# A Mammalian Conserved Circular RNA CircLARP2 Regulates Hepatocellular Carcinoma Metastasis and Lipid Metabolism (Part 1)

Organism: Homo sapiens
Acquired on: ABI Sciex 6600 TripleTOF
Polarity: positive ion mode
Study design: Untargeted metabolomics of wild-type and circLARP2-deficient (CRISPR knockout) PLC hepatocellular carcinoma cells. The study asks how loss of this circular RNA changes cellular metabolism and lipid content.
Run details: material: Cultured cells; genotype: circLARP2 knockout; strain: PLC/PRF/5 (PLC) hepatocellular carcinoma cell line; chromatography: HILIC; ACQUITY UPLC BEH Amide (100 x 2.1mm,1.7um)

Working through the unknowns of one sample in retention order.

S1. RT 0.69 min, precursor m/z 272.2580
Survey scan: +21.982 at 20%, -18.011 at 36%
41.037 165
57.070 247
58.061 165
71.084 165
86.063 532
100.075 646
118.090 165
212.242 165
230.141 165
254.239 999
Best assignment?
Composition C16H34NO2+; not identified further.

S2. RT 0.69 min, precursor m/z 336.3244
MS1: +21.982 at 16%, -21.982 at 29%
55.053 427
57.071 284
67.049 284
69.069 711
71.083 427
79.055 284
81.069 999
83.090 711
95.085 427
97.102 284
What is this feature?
Best ion formula, uncertain: C22H42NO+.

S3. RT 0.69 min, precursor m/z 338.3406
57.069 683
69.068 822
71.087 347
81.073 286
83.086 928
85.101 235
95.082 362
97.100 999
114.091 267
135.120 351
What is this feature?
C22H44NO+; most likely C22H43NO as [M+H]+. No structure assigned. (p = 0.92).
Peak assignments: 57.069 = C4H9+; 83.086 = C6H11+; 85.101 = C6H13+; 97.100 = C7H13+; 114.091 = C6H12NO+

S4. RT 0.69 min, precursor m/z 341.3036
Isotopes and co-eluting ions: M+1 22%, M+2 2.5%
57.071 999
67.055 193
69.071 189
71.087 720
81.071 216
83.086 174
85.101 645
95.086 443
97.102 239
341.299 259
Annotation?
Tentatively the lipid MG 18:0 (C21H42O4, [M+H-H2O]+). (p = 0.53).
Peak assignments: 57.071 = C4H9+; 67.055 = C5H7+; 69.071 = C5H9+; 81.071 = C6H9+; 83.086 = C6H11+; 85.101 = C6H13+; 95.086 = C7H11+; 97.102 = C7H13+

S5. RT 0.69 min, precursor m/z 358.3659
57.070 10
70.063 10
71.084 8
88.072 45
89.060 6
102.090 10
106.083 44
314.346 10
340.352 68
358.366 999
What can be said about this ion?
Best ion formula, uncertain: C22H48NO2+. This scan alone may not settle the call.

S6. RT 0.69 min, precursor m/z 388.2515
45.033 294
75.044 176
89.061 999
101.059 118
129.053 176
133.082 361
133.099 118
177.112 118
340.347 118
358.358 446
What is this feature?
Composition C16H38NO9+; not identified further. This scan alone may not settle the call. Some main peaks are unassigned, so the spectrum may be mixed. The spectrum may be mixed.

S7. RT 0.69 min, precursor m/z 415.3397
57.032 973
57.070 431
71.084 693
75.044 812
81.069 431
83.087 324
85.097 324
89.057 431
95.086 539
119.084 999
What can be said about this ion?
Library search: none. Ranked ion formulas (unconfirmed): C24H47O5+ (50% of fragment height). The first would be C24H46O5 as [M+H]+. Under C24H47O5+: fragments: 119.084 C9H11+, 95.086 C7H11+, 81.069 C6H9+, 75.044 C3H7O2+, 71.084 C5H11+, 57.070 C4H9+, 57.032 C3H5O+.

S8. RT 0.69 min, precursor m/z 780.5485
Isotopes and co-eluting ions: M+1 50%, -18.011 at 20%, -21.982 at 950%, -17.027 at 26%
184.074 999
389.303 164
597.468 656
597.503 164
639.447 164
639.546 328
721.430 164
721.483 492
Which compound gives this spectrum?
Composition C42H80NNaO8P+; not identified further. This ion alone may not settle the call.

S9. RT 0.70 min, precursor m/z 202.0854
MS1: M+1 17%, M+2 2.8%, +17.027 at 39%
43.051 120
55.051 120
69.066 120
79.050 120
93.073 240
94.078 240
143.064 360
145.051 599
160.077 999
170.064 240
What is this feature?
Best ion formula, uncertain: C12H12NO2+. This scan alone may not settle the call. Some main peaks are unassigned, so the spectrum may be mixed.

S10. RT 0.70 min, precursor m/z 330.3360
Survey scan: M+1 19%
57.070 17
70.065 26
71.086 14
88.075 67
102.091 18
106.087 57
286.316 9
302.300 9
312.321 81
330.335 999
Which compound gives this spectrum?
Composition C20H44NO2+; not identified further. (p = 1.00).
Peak assignments: 57.070 = C4H9+; 71.086 = C5H11+; 330.335 = precursor

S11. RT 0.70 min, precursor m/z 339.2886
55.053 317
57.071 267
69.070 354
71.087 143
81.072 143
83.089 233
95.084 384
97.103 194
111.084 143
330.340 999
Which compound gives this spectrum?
Composition C21H39O3+; not identified further. Some main peaks are unassigned, so the spectrum may be mixed. The spectrum may be mixed.

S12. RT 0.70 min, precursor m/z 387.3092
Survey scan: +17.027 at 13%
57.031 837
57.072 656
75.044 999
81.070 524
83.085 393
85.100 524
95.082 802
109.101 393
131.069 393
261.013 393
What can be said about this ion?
Best ion formula, uncertain: C22H43O5+. This spectrum alone may not be enough to confirm it. Some main peaks are unassigned, so the spectrum may be mixed.

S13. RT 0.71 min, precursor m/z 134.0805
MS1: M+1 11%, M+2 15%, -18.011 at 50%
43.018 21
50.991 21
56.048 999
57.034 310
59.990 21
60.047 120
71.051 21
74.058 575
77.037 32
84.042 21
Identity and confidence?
Composition C5H12NO3+; not identified further. This ion alone may not settle the call.

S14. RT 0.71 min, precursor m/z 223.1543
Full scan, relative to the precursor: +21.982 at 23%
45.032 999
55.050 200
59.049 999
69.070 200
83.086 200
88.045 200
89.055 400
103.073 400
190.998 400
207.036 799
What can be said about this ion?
[M+H]+ of C10H22O5; a weak lead is Tetraglyme, COCCOCCOCCOCCOC or something close to it. Some main peaks are unassigned, so the spectrum may be mixed.

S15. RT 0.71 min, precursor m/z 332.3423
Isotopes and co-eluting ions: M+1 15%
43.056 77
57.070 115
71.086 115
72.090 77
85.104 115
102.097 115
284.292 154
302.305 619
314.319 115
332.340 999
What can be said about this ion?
Best ion formula, uncertain: C20H44NO2+. What was isolated is the M+2 isotope of that ion. (p = 0.88)

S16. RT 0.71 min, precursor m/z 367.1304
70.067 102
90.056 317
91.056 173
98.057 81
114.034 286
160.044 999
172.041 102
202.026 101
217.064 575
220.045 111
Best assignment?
Best ion formula, uncertain: C17H23N2O5S+.

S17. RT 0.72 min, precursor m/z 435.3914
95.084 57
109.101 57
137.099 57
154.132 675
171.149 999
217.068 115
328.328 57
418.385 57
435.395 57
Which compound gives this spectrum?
Best ion formula, uncertain: C27H51N2O2+. (p = 0.51).
Peak assignments: 109.101 = C8H13+; 171.149 = C9H19N2O+; 435.395 = precursor

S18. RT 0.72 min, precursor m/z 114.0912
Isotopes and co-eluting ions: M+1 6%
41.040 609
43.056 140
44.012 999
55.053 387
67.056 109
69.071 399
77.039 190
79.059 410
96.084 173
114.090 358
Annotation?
Best ion formula, uncertain: C6H12NO+. This spectrum alone may not be enough to confirm it.

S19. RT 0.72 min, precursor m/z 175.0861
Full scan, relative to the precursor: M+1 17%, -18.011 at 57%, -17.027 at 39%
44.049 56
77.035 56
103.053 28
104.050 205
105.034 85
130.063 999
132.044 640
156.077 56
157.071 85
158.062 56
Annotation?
Composition C10H11N2O+; not identified further. This scan alone may not settle the call. Some main peaks are unassigned, so the spectrum may be mixed.

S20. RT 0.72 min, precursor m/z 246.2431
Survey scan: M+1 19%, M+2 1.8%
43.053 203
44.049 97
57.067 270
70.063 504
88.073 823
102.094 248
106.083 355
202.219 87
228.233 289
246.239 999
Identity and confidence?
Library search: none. Formula: undetermined. Mass differences fit H2O to 228.233. By mass alone: 44.049 C2H6N+, 43.053 C3H7+.

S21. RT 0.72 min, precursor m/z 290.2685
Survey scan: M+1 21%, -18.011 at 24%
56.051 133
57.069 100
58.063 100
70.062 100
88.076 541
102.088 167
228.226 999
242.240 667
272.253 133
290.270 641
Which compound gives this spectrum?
Composition C16H36NO3+; not identified further. This scan alone may not settle the call. Some main peaks are unassigned, so the spectrum may be mixed.

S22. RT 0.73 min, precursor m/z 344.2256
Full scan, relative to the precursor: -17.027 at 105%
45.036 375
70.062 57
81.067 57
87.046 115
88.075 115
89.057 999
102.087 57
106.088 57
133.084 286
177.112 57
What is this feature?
Best ion formula, uncertain: C14H34NO8+. This ion alone may not settle the call. Some main peaks are unassigned, so the spectrum may be mixed.

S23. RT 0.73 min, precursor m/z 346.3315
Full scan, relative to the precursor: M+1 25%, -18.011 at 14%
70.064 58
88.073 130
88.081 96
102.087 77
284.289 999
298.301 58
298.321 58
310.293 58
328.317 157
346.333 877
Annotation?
Composition C20H44NO3+; not identified further. This scan alone may not settle the call. Some main peaks are unassigned, so the spectrum may be mixed.

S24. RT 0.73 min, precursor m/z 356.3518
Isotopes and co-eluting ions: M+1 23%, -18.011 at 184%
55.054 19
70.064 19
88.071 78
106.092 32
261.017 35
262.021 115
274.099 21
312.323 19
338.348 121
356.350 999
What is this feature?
Composition C22H46NO2+; not identified further. This scan alone may not settle the call.

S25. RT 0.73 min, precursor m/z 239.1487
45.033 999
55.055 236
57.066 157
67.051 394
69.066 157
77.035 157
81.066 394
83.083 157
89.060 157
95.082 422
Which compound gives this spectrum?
Best ion formula, uncertain: C10H23O6+. This scan alone may not settle the call. Some main peaks are unassigned, so the spectrum may be mixed. The spectrum may be mixed.

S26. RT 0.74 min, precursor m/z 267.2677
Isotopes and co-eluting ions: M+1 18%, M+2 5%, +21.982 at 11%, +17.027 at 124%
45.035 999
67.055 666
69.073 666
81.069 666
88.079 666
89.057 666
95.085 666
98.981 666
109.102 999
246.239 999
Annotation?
Best ion formula, uncertain: C18H35O+. Some main peaks are unassigned, so the spectrum may be mixed.

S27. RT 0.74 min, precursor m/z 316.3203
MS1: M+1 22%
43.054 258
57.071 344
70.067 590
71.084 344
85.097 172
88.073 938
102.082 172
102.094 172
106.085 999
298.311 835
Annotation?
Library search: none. Formula: undetermined. Mass differences fit H2O to 298.311. By mass alone: 106.085 C4H12NO2+, 71.084 C5H11+, 57.071 C4H9+, 43.054 C3H7+.

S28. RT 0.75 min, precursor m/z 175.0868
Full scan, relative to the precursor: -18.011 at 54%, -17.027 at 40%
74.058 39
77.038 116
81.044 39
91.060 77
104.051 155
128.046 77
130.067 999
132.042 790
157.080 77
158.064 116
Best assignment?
Composition C10H11N2O+; not identified further. This scan alone may not settle the call. Some main peaks are unassigned, so the spectrum may be mixed.

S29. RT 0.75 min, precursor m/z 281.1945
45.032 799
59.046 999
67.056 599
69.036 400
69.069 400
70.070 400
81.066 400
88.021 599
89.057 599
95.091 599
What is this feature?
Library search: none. Formula: undetermined. By mass alone: 69.069 C5H9+, 45.032 C2H5O+. The spectrum may be mixed.

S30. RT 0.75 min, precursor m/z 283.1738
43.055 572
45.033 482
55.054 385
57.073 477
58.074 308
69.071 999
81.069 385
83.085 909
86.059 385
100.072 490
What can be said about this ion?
Composition C12H27O7+; not identified further. This scan alone may not settle the call. Some main peaks are unassigned, so the spectrum may be mixed. The spectrum may be mixed.

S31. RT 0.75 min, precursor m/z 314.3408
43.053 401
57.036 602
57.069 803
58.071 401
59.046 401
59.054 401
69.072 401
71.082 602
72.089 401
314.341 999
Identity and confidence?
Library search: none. Formula: undetermined. By mass alone: 57.069 C4H9+. The spectrum may be mixed.

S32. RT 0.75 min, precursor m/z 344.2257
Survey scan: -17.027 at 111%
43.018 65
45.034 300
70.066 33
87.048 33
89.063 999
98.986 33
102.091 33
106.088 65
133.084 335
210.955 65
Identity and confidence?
Best ion formula, uncertain: C14H34NO8+. This ion alone may not settle the call. Some main peaks are unassigned, so the spectrum may be mixed.

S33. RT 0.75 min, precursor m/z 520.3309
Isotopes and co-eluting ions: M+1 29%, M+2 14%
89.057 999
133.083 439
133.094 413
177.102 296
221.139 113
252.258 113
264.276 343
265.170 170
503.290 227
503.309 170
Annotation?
Best ion formula, uncertain: C22H50NO12+. Some main peaks are unassigned, so the spectrum may be mixed.

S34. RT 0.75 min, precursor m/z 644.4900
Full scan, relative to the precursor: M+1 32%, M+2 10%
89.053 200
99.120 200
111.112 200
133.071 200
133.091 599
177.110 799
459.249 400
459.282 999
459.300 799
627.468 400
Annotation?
[M+NH4]+ of C32H66O11; a weak lead is CCCCCCCCCCCCOCCOCCOCCOCCOCCOCCOCCOCCOCCOCCO or something close to it.
